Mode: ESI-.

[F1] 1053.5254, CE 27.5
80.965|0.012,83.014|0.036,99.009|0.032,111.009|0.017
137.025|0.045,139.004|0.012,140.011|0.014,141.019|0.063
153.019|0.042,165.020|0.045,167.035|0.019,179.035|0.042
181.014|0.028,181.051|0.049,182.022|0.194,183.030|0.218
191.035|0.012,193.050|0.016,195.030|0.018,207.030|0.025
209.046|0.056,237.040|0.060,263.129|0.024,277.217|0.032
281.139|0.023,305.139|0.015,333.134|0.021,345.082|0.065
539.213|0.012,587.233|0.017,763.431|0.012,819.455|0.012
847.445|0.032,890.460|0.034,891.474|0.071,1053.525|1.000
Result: Neutral losses: C6H10O5 to 891.474. Fragments with one fitting formula: 111.009 C5H3O3-, 99.009 C4H3O3-, 83.014 C4H3O2-. No confident formula. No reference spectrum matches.

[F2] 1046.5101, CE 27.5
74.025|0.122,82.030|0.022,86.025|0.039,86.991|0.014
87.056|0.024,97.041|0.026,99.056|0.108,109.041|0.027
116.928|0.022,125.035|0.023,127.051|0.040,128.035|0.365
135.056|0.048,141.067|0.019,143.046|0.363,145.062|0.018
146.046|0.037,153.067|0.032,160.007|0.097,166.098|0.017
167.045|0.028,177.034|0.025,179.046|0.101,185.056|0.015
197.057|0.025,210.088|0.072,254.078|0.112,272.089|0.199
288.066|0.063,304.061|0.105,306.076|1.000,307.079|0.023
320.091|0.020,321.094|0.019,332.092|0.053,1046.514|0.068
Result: Fragments with one fitting formula: 143.046 C5H7N2O3-, 128.035 C5H6NO3-, 99.056 C4H7N2O-, 74.025 C2H4NO2-. No confident formula. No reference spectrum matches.

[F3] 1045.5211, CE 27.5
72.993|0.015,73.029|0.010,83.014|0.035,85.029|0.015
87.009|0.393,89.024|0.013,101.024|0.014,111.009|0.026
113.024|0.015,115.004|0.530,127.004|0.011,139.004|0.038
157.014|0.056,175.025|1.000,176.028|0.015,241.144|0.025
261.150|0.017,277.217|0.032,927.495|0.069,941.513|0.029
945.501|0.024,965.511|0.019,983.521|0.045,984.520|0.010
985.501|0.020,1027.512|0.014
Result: Fragments with one fitting formula: 115.004 C4H3O4-, 87.009 C3H3O3-. No confident formula. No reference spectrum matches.

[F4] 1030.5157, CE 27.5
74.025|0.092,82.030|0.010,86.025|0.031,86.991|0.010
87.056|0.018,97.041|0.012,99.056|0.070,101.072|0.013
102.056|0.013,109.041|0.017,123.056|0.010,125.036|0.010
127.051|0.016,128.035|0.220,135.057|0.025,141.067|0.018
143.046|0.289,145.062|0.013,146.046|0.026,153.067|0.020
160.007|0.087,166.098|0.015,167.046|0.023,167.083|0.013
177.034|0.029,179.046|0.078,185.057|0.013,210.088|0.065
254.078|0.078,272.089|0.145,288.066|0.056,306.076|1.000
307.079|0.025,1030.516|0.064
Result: Fragments with one fitting formula: 143.046 C5H7N2O3-, 128.035 C5H6NO3-, 99.056 C4H7N2O-, 74.025 C2H4NO2-. No confident formula. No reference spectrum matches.

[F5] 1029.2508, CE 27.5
109.030|0.063 C6H5O2-,133.029|0.024,134.037|0.018,135.045|0.419 C8H7O2-
137.024|0.098 C7H5O3-,139.040|0.017,141.020|0.044 C6H5O4-,151.040|0.017
152.047|0.025,153.019|0.031,161.024|0.089 C9H5O3-,165.019|0.104 C8H5O4-
167.035|0.019,179.035|0.356 C9H7O4-,180.041|0.022,181.015|0.051 C8H5O5-
181.051|0.087 C9H9O4-,182.022|0.511 C8H6O5-•,183.030|0.647 C8H7O5-,184.038|0.035
195.030|0.030,203.035|0.048 C11H7O4-,208.037|0.200 C10H8O5-•,209.045|0.133 C10H9O5-
285.041|0.065 C15H9O6-,303.072|0.022,318.075|0.020,323.076|0.022
345.082|1.000 C14H17O10-,346.085|0.039,371.098|0.218 C16H19O10-,461.070|0.021
503.119|0.351 C24H23O12-,504.123|0.027,525.125|0.690,526.127|0.039
Result: Best ion formula, uncertain: C47H49O26-. Confidence 0.83.

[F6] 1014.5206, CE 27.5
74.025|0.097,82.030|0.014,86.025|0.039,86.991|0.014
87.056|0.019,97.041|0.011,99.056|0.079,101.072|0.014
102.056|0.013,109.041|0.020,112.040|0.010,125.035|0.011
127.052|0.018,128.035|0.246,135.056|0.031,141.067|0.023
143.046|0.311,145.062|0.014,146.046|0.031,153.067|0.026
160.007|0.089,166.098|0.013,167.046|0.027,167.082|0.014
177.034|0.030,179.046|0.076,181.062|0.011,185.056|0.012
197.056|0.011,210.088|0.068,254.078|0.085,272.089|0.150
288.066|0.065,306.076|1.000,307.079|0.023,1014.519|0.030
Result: Fragments with one fitting formula: 143.046 C5H7N2O3-, 128.035 C5H6NO3-, 99.056 C4H7N2O-, 74.025 C2H4NO2-. No confident formula. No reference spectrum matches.

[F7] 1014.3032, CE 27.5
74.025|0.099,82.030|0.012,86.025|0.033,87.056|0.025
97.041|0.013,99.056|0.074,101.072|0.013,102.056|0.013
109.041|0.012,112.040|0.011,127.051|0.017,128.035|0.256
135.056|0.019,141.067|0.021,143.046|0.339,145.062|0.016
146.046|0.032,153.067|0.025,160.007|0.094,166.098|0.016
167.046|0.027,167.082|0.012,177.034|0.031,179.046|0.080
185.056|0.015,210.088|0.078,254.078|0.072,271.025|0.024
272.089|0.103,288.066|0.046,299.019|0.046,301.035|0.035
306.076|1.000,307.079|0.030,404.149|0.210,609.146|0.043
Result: Fragments with one fitting formula: 143.046 C5H7N2O3-, 128.035 C5H6NO3-, 99.056 C4H7N2O-, 74.025 C2H4NO2-. No confident formula. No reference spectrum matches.

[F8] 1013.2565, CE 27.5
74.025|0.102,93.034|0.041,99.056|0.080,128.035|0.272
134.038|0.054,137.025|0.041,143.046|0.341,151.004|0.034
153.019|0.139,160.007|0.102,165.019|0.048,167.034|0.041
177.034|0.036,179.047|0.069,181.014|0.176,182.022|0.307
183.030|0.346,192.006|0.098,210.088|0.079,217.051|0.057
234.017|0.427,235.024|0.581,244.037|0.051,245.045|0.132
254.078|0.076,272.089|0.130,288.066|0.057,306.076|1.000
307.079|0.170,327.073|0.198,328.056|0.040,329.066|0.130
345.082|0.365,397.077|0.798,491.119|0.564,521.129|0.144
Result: Fragments with one fitting formula: 143.046 C5H7N2O3-, 128.035 C5H6NO3-, 99.056 C4H7N2O-, 74.025 C2H4NO2-. No confident formula. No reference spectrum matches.

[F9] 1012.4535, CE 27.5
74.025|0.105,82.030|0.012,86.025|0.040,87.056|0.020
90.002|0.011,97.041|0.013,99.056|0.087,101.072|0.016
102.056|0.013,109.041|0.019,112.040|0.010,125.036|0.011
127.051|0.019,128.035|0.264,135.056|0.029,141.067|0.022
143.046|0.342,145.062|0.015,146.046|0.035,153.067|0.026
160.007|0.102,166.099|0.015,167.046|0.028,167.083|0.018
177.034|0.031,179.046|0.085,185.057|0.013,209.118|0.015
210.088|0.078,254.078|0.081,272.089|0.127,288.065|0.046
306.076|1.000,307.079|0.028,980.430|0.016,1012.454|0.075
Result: Fragments with one fitting formula: 143.046 C5H7N2O3-, 128.035 C5H6NO3-, 99.056 C4H7N2O-, 74.025 C2H4NO2-. No confident formula. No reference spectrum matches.

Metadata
Organism listed for the study: Pleuropterus multiflorus
Mass spectrometer: Q Exactive
Project: Reference metabolome of Pleuropterus multiflorus, several tissues, redundant spectra removed
